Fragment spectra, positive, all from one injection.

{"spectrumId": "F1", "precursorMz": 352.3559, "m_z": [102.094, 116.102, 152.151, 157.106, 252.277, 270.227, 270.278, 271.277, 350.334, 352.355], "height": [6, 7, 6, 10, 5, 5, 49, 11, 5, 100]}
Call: Ranked ion formulas (unconfirmed): C23H46NO+ (25% of fragment height). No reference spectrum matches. Eluted at 604 s.

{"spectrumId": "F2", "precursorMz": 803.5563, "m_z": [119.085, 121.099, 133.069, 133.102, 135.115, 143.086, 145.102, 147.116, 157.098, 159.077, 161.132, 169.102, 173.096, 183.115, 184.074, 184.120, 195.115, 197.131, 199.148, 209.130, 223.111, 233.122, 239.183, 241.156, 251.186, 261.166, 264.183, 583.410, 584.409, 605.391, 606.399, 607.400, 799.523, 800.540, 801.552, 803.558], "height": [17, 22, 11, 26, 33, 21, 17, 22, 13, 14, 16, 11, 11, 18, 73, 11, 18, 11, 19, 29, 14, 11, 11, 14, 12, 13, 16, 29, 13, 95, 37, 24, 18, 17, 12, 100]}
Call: Fragments with one fitting formula: 161.132 C12H17+, 147.116 C11H15+, 133.102 C10H13+, 119.085 C9H11+. No formula scored well. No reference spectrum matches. Eluted at 625 s.

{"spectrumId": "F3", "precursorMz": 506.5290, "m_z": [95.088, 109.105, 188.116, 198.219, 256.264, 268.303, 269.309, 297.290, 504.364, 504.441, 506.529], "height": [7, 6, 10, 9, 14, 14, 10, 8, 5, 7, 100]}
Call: [M+H]+ of C34H67NO; a weak lead is N-[(Z)-octadec-9-enyl]hexadecanamide, CCCCCCCCC=CCCCCCCCCNC(=O)CCCCCCCCCCCCCCC or something close to it. Eluted at 672 s.

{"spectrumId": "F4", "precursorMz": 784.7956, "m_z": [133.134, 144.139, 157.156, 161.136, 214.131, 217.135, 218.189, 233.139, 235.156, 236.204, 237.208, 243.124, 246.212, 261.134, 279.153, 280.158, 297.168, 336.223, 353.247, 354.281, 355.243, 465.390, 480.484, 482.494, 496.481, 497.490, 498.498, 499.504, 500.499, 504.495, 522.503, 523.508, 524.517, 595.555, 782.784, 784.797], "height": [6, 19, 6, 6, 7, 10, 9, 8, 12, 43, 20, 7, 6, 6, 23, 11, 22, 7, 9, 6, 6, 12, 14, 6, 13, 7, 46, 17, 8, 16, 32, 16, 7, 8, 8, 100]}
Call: Fragments with one fitting formula: 144.139 C8H18NO+. No formula scored well. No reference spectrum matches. Eluted at 686 s.

{"spectrumId": "F5", "precursorMz": 380.3866, "m_z": [131.084, 280.293, 281.305, 298.308, 299.312, 304.157, 378.283, 380.387], "height": [5, 6, 4, 81, 21, 6, 4, 100], "assignment": ["", "", "", "C19H40NO+", "", "", "", "C25H50NO+ precursor"]}
Call: Likely formula C25H49NO ([M+H]+, ion C25H50NO+). Eluted at 648 s.

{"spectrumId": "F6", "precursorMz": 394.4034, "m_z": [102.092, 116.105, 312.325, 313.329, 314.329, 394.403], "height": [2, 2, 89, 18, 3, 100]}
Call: Ranked ion formulas (unconfirmed): C26H52NO+ (34% of fragment height). Top candidate: [M+H]+ of C26H51NO. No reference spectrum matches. Eluted at 641 s.

{"spectrumId": "F7", "precursorMz": 366.3716, "m_z": [102.091, 116.105, 121.102, 128.111, 130.121, 144.140, 165.978, 166.984, 173.129, 173.166, 175.112, 199.923, 199.963, 200.969, 201.211, 201.959, 228.232, 243.248, 250.150, 284.293, 284.349, 285.297, 286.300, 364.286, 364.356, 366.370], "height": [3, 2, 3, 2, 3, 1, 2, 4, 2, 2, 2, 1, 17, 2, 3, 3, 1, 2, 1, 51, 1, 11, 1, 2, 10, 100], "assignment": ["C5H12NO+", "", "", "", "C7H16NO+", "", "", "", "", "", "", "", "", "", "", "", "", "", "", "C18H38NO+", "", "", "", "", "", "C24H48NO+ precursor"]}
Call: Likely formula C24H47NO ([M+H]+, ion C24H48NO+). Eluted at 595 s.
Chance of each structure for C24H47NO [M+H]+: N-cyclohexyloctadecanamide, CCCCCCCCCCCCCCCCCC(=O)NC1CCCCC1, p=0.47; not listed, p=0.53

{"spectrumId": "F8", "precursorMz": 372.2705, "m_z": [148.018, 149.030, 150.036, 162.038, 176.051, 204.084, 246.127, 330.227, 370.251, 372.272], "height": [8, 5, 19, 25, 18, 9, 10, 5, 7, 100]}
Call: Ion formula probably C24H38NS+. Eluted at 645 s.

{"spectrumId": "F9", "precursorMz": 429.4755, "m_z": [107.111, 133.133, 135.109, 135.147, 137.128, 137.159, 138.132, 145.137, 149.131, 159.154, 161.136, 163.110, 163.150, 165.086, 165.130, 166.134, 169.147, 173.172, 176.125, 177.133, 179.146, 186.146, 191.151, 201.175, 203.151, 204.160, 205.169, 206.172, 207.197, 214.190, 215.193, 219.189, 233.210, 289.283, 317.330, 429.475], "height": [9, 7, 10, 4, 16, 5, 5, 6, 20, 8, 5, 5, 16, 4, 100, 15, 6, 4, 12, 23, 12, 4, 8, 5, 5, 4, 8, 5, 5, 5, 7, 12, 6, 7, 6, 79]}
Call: Fragments with one fitting formula: 149.131 C11H17+, 133.133 C6H17N2O+. No formula scored well. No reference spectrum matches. Eluted at 666 s.

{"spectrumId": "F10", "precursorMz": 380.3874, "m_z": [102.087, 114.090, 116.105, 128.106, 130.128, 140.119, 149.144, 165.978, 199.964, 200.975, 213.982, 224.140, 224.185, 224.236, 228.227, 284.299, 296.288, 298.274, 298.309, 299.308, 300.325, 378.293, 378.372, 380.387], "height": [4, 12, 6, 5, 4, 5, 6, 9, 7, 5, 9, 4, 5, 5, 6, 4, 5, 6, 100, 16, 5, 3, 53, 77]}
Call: Ranked ion formulas (unconfirmed): C25H50NO+ (38% of fragment height). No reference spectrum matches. Eluted at 615 s.

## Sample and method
Source: Alcyonacea (coral)
Instrument: maXis 4G
Preparation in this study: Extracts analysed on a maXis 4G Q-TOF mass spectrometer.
Material: coral extract
Method: maXis 4G, LC-MS/MS
Title: SIO coral
